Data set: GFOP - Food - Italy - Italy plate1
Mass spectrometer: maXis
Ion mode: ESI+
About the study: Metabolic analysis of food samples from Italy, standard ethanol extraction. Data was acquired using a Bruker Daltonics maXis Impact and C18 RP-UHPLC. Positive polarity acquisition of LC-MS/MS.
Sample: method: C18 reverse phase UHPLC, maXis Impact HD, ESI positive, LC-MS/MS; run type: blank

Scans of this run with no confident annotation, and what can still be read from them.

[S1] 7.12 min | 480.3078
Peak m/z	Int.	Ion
339.2900	999	C21H39O3+
340.2921	275
308.2964	180
184.0738	135	C5H15NO4P+
104.1071	111	C5H14NO+
173.0205	59	C3H10O6P+
124.9977	54
181.0232	39
97.1021	34
309.2977	33
341.2940	32
86.0932	29
149.1361	29
151.1442	29
What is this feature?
The ion is C23H47NO7P+. Class: Glycerophospholipids. A better scan would help confirm this. (p = 0.98)

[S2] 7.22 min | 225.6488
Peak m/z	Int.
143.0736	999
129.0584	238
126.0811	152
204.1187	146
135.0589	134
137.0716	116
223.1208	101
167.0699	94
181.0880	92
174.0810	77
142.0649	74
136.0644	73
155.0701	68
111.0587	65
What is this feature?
No formula scored well. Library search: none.

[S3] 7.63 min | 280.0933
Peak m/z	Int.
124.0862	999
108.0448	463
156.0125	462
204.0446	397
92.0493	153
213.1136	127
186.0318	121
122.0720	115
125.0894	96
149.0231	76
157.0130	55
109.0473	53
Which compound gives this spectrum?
By mass alone: 124.0862 C6H10N3+, 108.0448 C6H6NO+, 92.0493 C6H6N+. No formula scored well. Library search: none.

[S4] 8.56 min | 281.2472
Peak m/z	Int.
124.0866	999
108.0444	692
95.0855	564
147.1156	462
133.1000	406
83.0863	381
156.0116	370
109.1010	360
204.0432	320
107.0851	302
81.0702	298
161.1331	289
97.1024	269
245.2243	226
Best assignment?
The ion is C18H33O2+. A better scan would help confirm this.
